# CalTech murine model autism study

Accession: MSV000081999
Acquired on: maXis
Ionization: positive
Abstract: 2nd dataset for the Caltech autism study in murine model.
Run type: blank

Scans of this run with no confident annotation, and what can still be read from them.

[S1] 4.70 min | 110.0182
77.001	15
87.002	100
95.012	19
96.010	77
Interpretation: Likely magnesium adduct ion: MgC2H7O2Na+. This scan alone may not settle the call. Confidence 0.80.

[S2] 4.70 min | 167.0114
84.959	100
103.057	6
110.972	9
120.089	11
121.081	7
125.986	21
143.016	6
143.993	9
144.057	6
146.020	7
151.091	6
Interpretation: Reads as inorganic or metal-containing ion. Confidence 0.80.

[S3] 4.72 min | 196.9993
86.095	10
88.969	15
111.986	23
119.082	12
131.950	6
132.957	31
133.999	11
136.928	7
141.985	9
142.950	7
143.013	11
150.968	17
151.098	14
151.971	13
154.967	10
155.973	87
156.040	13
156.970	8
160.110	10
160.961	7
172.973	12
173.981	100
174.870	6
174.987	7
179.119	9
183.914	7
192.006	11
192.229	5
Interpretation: Reads as inorganic or metal-containing ion. Confidence 0.80.

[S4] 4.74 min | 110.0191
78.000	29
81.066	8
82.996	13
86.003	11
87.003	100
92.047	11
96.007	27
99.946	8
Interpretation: Likely magnesium adduct ion: MgC2H7O2Na+. This scan alone may not settle the call. Confidence 0.80.

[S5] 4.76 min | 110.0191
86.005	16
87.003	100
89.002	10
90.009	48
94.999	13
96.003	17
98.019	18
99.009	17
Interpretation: Likely magnesium adduct ion: MgC2H7O2Na+. This scan alone may not settle the call. Confidence 0.80.

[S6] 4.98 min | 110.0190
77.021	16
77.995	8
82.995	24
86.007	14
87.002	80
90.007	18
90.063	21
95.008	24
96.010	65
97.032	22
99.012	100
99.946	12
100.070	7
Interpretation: Likely magnesium adduct ion: MgC2H7O2Na+. Confidence 0.81.

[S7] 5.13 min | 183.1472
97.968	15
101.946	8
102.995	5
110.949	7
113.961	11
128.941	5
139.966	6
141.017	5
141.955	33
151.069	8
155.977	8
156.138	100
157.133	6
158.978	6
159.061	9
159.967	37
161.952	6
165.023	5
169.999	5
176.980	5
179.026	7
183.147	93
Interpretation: Best ion formula, uncertain: C10H19N2O+. Confidence 0.76.
Annotated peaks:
m/z 183.147 C10H19N2O+ precursor
m/z 157.133 C8H17N2O+ (C2H2 lost)
m/z 156.138 C9H18NO+ (HCN lost)

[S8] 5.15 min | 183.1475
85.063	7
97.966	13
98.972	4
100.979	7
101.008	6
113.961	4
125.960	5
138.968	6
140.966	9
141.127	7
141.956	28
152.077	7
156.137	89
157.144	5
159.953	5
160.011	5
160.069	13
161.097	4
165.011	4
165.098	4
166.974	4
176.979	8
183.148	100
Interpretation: C10H19N2O+; most likely C10H18N2O as [M+H]+. No structure assigned. This scan alone may not settle the call. Confidence 0.74.
Annotated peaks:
m/z 183.148 C10H19N2O+ precursor
m/z 156.137 C9H18NO+ (HCN lost)
m/z 141.127 C9H17O+ (CH2N2 lost)

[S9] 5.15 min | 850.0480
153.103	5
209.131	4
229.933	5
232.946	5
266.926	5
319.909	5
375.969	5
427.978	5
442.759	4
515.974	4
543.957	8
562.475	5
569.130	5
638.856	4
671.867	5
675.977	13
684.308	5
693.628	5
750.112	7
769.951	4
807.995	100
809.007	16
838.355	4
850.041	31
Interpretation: Neutral losses: C3H6 to 807.995. No formula scored well. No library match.

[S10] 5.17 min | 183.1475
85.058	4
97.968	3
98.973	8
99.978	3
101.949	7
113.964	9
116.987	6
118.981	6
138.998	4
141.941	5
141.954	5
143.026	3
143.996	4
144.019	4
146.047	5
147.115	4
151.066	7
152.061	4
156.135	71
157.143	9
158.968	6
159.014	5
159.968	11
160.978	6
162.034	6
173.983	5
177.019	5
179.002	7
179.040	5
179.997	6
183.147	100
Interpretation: The ion is C10H19N2O+. This scan alone may not settle the call.

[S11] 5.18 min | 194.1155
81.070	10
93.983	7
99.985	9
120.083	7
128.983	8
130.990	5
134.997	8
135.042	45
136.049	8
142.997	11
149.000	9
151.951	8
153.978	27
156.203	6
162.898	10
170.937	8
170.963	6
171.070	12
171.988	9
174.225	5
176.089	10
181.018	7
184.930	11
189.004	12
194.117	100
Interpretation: Neutral losses: C3H9N to 135.042. No formula scored well. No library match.

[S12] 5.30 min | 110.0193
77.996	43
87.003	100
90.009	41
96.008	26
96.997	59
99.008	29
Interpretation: Likely magnesium adduct ion: MgC2H7O2Na+. This scan alone may not settle the call. Confidence 0.78.

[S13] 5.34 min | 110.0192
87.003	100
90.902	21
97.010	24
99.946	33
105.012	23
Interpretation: Likely magnesium adduct ion: MgC2H7O2Na+. This scan alone may not settle the call. Confidence 0.77.

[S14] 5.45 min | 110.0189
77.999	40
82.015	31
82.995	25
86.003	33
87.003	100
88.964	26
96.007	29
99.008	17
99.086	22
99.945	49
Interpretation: Likely magnesium adduct ion: MgC2H7O2Na+. This scan alone may not settle the call. Confidence 0.80.

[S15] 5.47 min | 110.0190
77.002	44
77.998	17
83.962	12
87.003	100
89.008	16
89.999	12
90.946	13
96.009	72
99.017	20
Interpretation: Likely magnesium adduct ion: MgC2H7O2Na+. Confidence 0.81.

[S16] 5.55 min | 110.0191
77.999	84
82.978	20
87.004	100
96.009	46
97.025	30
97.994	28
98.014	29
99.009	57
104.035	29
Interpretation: Likely magnesium adduct ion: MgC2H7O2Na+. Confidence 0.81.
